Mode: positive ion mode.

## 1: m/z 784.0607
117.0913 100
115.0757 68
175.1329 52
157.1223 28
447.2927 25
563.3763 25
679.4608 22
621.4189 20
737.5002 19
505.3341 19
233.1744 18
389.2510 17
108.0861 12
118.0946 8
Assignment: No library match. No formula scored well. By mass alone: 117.0913 C6H13O2+, 115.0757 C6H11O2+. Retention 72.4 min.

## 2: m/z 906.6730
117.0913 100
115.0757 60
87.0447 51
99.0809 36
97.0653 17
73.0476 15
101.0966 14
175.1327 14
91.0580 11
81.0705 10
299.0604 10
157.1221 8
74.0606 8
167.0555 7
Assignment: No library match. No formula scored well. By mass alone: 117.0913 C6H13O2+, 115.0757 C6H11O2+, 101.0966 C6H13O+, 99.0809 C6H11O+, 97.0653 C6H9O+, 87.0447 C4H7O2+, 81.0705 C6H9+, 74.0606 C3H8NO+. Retention 72.4 min.

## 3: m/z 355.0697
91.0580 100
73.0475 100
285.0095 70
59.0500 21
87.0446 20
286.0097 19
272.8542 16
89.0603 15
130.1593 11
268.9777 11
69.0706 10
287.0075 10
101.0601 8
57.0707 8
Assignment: Reads as siloxane background ion. (p = 0.95). Retention 72.4 min.

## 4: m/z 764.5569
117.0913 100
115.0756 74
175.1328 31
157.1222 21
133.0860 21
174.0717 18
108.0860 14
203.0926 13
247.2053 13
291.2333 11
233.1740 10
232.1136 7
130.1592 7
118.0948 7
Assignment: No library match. No formula scored well. By mass alone: 130.1592 C8H20N+, 117.0913 C6H13O2+, 115.0756 C6H11O2+. Retention 72.4 min.

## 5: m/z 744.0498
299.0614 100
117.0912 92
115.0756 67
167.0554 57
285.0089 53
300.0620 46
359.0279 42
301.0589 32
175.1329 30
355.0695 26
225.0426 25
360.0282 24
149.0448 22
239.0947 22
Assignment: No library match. No formula scored well. By mass alone: 117.0912 C6H13O2+, 115.0756 C6H11O2+. Retention 72.5 min.

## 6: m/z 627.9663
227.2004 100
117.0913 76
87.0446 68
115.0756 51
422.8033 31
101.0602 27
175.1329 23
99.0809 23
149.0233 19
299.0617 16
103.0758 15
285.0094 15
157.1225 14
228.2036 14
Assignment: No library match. No formula scored well. By mass alone: 117.0913 C6H13O2+, 115.0756 C6H11O2+, 103.0758 C5H11O2+, 101.0602 C5H9O2+, 99.0809 C6H11O+, 87.0446 C4H7O2+. Retention 72.5 min.

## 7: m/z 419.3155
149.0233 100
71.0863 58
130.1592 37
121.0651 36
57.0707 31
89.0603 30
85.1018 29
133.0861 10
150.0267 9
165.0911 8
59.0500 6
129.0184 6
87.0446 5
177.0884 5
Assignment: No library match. No formula scored well. By mass alone: 133.0861 C6H13O3+, 130.1592 C8H20N+, 121.0651 C8H9O+, 89.0603 C4H9O2+, 87.0446 C4H7O2+, 85.1018 C6H13+, 71.0863 C5H11+, 59.0500 C3H7O+. Possible markers: 89.0603 (polyethylene glycol unit). Retention 72.5 min.

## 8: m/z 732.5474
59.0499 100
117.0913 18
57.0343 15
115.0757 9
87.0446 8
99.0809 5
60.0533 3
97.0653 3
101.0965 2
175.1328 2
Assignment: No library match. No formula scored well. By mass alone: 117.0913 C6H13O2+, 115.0757 C6H11O2+, 99.0809 C6H11O+, 87.0446 C4H7O2+, 59.0499 C3H7O+, 57.0343 C3H5O+. Retention 72.5 min.

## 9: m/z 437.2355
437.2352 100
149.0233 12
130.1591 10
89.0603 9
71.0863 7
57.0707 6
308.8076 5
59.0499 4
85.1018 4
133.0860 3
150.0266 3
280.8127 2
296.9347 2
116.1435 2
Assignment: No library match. No formula scored well. By mass alone: 130.1591 C8H20N+, 116.1435 C7H18N+, 89.0603 C4H9O2+, 85.1018 C6H13+, 71.0863 C5H11+, 59.0499 C3H7O+, 57.0707 C4H9+. Possible markers: 89.0603 (polyethylene glycol unit). Retention 72.6 min.

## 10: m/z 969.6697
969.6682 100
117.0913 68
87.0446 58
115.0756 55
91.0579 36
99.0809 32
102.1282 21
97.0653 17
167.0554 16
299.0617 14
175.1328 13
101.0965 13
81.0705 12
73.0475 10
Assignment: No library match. No formula scored well. By mass alone: 117.0913 C6H13O2+, 115.0756 C6H11O2+, 102.1282 C6H16N+, 101.0965 C6H13O+, 99.0809 C6H11O+, 97.0653 C6H9O+, 87.0446 C4H7O2+, 81.0705 C6H9+. Retention 72.6 min.

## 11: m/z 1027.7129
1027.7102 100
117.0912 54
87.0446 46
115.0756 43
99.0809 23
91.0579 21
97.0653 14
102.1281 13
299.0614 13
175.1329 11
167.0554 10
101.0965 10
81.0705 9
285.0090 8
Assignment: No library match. No formula scored well. By mass alone: 117.0912 C6H13O2+, 115.0756 C6H11O2+, 102.1281 C6H16N+, 101.0965 C6H13O+, 99.0809 C6H11O+, 97.0653 C6H9O+, 87.0446 C4H7O2+, 81.0705 C6H9+. Retention 72.6 min.

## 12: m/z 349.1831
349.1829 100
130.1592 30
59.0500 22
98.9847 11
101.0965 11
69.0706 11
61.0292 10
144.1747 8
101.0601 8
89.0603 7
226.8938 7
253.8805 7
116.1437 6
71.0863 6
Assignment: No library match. No formula scored well. By mass alone: 144.1747 C9H22N+, 130.1592 C8H20N+, 116.1437 C7H18N+, 101.0965 C6H13O+, 101.0601 C5H9O2+, 89.0603 C4H9O2+, 71.0863 C5H11+, 69.0706 C5H9+, 61.0292 C2H5O2+, 59.0500 C3H7O+. Possible markers: 89.0603 (polyethylene glycol unit). Retention 72.6 min.

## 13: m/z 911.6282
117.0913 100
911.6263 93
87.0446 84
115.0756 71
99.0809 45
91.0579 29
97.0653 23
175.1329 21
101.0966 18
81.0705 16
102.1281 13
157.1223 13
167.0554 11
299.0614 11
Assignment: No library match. No formula scored well. By mass alone: 117.0913 C6H13O2+, 115.0756 C6H11O2+, 102.1281 C6H16N+, 101.0966 C6H13O+, 99.0809 C6H11O+, 97.0653 C6H9O+, 87.0446 C4H7O2+, 81.0705 C6H9+. Retention 72.6 min.

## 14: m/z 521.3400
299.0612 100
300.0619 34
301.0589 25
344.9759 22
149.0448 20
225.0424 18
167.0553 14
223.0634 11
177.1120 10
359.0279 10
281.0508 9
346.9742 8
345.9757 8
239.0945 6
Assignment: Reads as siloxane background ion. (p = 0.95). Retention 72.6 min.

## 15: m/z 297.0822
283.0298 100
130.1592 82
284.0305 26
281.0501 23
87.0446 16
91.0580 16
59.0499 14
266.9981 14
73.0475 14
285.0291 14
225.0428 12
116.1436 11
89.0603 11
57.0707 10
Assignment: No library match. No formula scored well. By mass alone: 89.0603 C4H9O2+, 87.0446 C4H7O2+, 59.0499 C3H7O+, 57.0707 C4H9+. Retention 72.6 min.

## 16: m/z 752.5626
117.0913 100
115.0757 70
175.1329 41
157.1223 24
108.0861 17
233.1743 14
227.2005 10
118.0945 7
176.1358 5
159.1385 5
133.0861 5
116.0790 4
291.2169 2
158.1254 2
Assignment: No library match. No formula scored well. By mass alone: 117.0913 C6H13O2+, 115.0757 C6H11O2+. Retention 72.6 min.

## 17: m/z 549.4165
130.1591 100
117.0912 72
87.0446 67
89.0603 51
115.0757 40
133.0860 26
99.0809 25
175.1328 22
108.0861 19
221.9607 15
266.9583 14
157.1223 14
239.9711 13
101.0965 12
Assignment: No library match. No formula scored well. By mass alone: 130.1591 C8H20N+, 117.0912 C6H13O2+, 115.0757 C6H11O2+, 101.0965 C6H13O+, 99.0809 C6H11O+, 89.0603 C4H9O2+, 87.0446 C4H7O2+. Possible markers: 89.0603 (polyethylene glycol unit). Retention 72.7 min.

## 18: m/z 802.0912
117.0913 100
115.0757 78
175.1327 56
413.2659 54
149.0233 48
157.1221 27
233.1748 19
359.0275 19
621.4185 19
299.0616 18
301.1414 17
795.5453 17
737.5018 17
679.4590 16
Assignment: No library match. No formula scored well. By mass alone: 117.0913 C6H13O2+, 115.0757 C6H11O2+. Retention 72.7 min.

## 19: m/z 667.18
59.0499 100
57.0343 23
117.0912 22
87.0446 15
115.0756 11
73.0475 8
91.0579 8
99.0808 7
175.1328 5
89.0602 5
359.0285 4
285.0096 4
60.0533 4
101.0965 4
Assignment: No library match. No formula scored well. By mass alone: 117.0912 C6H13O2+, 115.0756 C6H11O2+, 99.0808 C6H11O+, 87.0446 C4H7O2+, 59.0499 C3H7O+, 57.0343 C3H5O+. Retention 72.7 min.

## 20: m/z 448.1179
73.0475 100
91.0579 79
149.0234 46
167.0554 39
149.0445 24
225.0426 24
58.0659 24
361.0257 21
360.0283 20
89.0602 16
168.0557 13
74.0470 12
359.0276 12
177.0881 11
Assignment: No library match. No formula scored well. By mass alone: 168.0557 C10H6N3+, 89.0602 C4H9O2+, 58.0659 C3H8N+. Possible markers: 89.0602 (polyethylene glycol unit). Retention 72.7 min.

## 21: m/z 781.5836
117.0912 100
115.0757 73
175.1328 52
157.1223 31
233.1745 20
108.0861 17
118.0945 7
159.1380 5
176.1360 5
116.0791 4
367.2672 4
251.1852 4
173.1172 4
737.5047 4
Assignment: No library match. No formula scored well. By mass alone: 117.0912 C6H13O2+, 115.0757 C6H11O2+. Retention 72.7 min.

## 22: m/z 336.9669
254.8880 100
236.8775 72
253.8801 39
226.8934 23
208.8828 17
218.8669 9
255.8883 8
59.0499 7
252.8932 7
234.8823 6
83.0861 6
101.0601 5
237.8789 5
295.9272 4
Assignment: Reads as inorganic or metal-containing ion. (p = 0.80). Retention 72.8 min.

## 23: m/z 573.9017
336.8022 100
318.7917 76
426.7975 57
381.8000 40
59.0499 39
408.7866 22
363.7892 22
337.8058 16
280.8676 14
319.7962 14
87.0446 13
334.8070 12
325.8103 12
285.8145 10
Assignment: Reads as inorganic or metal-containing ion. (p = 0.80). Retention 72.8 min.

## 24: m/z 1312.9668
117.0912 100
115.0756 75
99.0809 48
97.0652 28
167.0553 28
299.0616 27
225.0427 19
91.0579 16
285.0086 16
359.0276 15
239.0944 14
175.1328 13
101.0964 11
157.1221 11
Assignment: Reads as siloxane background ion. This scan alone may not settle the call. (p = 0.93). Retention 72.8 min.

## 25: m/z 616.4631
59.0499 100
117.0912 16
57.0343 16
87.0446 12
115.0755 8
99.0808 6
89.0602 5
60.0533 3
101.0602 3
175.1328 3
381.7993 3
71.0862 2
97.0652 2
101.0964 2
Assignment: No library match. No formula scored well. By mass alone: 117.0912 C6H13O2+, 115.0755 C6H11O2+, 99.0808 C6H11O+, 89.0602 C4H9O2+, 87.0446 C4H7O2+, 59.0499 C3H7O+, 57.0343 C3H5O+. Retention 72.8 min.

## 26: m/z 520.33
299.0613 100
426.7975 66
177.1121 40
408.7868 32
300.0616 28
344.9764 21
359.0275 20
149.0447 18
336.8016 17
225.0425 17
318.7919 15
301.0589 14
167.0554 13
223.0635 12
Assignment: Reads as siloxane background ion. (p = 0.95). Retention 72.8 min.

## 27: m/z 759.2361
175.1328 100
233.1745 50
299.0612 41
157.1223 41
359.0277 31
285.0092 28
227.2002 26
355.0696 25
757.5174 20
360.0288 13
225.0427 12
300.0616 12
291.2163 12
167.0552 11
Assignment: Reads as siloxane background ion. (p = 0.95). Retention 72.8 min.

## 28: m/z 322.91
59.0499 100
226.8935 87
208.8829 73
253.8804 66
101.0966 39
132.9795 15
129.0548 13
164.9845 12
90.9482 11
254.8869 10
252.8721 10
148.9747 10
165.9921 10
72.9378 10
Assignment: Reads as inorganic or metal-containing ion. (p = 0.65). Retention 72.8 min.

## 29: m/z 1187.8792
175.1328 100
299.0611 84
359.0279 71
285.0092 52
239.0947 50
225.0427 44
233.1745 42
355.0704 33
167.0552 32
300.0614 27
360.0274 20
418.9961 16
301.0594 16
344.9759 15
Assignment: Reads as siloxane background ion. (p = 0.95). Retention 72.8 min.

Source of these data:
Source: Theonella swinhoei
MS platform: Q Exactive
Study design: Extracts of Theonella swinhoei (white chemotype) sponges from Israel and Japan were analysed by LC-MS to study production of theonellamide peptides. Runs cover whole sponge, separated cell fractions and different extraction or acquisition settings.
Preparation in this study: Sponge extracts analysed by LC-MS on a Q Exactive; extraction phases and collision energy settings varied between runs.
Dataset: Theonella swinhoei (white chemotype)
